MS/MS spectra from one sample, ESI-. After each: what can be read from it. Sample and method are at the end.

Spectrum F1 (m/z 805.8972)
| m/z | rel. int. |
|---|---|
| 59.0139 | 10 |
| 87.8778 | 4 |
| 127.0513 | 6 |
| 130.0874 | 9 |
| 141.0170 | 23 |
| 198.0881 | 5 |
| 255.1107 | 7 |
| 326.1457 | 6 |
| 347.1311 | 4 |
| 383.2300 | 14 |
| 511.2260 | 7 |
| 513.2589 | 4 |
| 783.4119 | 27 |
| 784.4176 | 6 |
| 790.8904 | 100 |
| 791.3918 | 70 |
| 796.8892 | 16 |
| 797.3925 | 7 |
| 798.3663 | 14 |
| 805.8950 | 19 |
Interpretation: No annotation.

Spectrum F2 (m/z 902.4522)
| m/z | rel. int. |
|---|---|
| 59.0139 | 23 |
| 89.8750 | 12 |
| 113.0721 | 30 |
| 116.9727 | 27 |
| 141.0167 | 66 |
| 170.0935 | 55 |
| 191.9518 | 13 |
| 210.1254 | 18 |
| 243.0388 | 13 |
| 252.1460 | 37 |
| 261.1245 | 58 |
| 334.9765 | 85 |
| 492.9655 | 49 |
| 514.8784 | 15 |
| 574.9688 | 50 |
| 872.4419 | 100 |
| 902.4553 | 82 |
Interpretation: Ion C44H60N11O10-, likely [M-H]- of C44H61N11O10; structure open. (p = 0.79).
Ranked candidates for C44H61N11O10 [M-H]-: [des-Arg(9)]-bradykinin, N=C(N)NCCCC(N)C(=O)N1CCCC1C(=O)N1CCCC1C(=O)NCC(=O)NC(Cc1ccccc1)C(=O)NC(CO)C(=O)N1CCCC1C(=O)NC(Cc1ccccc1)C(=O)O, p=46%; Bradykinin fragment 2-9, NC(N)=NCCCC(NC(=O)C(Cc1ccccc1)NC(=O)C1CCCN1C(=O)C(CO)NC(=O)C(Cc1ccccc1)NC(=O)CNC(=O)C1CCCN1C(=O)C1CCCN1)C(=O)O, p=19%; none of these, p=35%
Annotated peaks: 902.4553 C44H60N11O10- precursor; 872.4419 C43H58N11O9- loss of CH2O; 261.1245 C14H17N2O3-; 210.1254 C10H16N3O2-; 170.0935 C7H12N3O2-; 113.0721 C5H9N2O-; 59.0139 C2H3O2-

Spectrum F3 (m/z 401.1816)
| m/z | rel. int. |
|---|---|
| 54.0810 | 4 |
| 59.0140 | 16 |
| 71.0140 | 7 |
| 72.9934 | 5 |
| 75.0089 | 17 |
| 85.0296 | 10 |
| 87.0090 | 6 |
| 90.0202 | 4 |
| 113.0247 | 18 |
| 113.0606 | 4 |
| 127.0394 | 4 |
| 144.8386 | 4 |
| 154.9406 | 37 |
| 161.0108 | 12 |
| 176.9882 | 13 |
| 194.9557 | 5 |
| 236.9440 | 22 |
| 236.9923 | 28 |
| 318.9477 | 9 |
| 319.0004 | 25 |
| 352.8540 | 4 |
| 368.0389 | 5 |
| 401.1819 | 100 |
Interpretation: Ion C19H29O9-, likely [M-H]- of C19H30O9; structure open.

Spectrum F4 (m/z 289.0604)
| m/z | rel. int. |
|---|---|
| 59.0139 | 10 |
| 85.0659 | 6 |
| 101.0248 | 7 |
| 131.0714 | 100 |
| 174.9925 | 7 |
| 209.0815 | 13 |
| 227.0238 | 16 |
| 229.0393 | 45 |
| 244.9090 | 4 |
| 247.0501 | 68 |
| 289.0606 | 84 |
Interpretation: Losses from the precursor: C2H2O to 247.0501, C2H4O2 to 229.0393.

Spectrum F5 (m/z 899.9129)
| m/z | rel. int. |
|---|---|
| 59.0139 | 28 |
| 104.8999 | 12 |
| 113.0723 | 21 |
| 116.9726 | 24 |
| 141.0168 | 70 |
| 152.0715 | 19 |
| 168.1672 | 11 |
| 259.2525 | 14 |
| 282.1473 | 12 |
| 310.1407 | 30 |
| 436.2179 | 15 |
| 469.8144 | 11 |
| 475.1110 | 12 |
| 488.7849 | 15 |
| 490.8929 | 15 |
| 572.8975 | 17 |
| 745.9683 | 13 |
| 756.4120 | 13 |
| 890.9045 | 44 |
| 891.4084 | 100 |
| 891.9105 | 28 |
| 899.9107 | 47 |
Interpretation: Not annotated.

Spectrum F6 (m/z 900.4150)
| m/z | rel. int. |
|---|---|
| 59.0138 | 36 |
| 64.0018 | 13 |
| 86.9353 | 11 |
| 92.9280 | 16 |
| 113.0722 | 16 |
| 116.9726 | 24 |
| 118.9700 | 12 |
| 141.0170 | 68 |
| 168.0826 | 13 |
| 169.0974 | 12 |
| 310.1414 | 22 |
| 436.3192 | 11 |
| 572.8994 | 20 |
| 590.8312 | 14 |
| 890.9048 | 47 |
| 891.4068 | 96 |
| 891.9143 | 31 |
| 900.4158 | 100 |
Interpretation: Not annotated.

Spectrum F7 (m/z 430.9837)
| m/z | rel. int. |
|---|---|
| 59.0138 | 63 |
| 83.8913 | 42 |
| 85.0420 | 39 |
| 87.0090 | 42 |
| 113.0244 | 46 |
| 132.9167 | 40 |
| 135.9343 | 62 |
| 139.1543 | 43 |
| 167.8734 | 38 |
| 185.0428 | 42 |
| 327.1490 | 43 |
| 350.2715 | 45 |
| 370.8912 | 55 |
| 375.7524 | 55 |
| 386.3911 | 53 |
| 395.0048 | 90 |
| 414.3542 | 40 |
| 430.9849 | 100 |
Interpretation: Ion formula probably C12H19Cl4O8-. Some main peaks are unassigned, so the spectrum may be mixed.

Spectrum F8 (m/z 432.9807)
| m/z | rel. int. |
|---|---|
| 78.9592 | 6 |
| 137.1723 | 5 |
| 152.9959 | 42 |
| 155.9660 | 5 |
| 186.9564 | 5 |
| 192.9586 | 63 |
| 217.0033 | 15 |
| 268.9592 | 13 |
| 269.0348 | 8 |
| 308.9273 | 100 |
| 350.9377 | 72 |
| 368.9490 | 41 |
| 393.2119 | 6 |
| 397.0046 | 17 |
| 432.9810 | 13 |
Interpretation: Reads as inorganic or metal-containing ion. (p = 0.65).

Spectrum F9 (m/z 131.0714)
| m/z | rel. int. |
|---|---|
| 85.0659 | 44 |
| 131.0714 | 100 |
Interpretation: Ion formula C6H11O3-; adduct and structure open. (p = 1.00).
Annotated peaks: 131.0714 C6H11O3- precursor; 85.0659 C5H9O- loss of CH2O2

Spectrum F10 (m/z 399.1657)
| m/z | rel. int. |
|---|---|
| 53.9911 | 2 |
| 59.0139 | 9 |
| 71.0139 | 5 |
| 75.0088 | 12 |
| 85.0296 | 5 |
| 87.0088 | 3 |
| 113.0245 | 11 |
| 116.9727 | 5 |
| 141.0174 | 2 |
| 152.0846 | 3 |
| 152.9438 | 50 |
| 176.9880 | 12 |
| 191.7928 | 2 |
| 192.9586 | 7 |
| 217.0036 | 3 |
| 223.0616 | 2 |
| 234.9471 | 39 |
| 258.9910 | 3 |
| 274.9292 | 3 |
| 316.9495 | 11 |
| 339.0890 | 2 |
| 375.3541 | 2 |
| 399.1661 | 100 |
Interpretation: No confident match or formula.

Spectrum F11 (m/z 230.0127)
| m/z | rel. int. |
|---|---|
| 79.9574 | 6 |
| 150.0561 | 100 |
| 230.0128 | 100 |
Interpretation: Likely Paracetamol sulfate, CC(=O)Nc1ccc(OS(=O)(=O)O)cc1 (C8H9NO5S, [M-H]-). (p = 0.86).
Ranked candidates for C8H9NO5S [M-H]-: Paracetamol sulfate, CC(=O)Nc1ccc(OS(=O)(=O)O)cc1, p=86%; none of these, p=14%
Annotated peaks: 230.0128 C8H8NO5S- precursor; 150.0561 C8H8NO2- from *Oc1ccc(NC(C)=O)cc1

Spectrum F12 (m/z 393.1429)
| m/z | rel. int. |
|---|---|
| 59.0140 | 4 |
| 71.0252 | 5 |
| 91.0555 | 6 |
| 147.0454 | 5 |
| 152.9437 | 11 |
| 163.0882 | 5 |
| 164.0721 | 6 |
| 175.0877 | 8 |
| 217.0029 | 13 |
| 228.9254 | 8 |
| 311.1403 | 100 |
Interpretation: No annotation.

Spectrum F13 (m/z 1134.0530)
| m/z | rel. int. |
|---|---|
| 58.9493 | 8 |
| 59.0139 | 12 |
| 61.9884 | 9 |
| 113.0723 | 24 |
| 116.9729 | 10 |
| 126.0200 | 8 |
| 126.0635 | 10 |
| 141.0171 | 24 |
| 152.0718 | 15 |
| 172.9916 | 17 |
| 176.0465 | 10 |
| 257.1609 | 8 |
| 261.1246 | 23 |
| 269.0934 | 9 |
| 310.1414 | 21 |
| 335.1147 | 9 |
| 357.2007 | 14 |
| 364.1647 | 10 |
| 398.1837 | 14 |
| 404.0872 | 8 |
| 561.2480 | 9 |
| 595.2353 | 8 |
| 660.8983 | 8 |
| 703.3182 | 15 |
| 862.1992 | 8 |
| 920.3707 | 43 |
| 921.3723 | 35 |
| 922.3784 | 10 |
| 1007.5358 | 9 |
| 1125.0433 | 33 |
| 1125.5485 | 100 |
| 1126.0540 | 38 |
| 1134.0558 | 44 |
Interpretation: No confident match or formula.

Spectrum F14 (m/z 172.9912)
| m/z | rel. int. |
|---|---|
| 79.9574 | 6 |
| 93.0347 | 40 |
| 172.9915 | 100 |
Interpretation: Phenylsulfate, O=S(=O)(O)Oc1ccccc1; C6H6O4S, [M-H]-. No standard was run. (p = 0.91).
Ranked candidates for C6H6O4S [M-H]-: Phenylsulfate, O=S(=O)(O)Oc1ccccc1, p=91%; none of these, p=9%
Annotated peaks: 172.9915 C6H5O4S- precursor; 93.0347 C6H5O- from *Oc1ccccc1

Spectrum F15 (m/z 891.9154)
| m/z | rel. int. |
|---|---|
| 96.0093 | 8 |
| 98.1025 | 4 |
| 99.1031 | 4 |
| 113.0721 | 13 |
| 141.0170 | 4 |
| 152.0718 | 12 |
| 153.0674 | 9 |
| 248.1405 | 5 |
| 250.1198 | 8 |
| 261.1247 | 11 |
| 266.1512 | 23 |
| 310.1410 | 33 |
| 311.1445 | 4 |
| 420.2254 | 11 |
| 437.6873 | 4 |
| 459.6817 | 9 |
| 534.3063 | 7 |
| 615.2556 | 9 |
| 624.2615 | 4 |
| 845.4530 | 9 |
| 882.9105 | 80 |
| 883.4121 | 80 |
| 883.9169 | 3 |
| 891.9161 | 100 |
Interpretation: No annotation.

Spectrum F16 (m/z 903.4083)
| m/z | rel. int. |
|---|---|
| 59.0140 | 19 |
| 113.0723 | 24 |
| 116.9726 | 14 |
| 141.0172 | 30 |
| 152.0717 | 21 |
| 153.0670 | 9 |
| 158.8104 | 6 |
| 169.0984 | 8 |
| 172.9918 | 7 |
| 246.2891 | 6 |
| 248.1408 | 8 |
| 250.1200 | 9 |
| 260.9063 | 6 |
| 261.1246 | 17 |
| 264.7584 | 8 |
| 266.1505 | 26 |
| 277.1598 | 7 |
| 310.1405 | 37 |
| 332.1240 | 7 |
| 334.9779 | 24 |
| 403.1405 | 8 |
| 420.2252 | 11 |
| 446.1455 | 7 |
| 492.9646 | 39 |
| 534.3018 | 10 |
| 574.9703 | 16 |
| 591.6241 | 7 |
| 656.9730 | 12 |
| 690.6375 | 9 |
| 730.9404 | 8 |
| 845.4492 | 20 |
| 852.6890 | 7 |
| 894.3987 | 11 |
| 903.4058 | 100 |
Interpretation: Unknown.
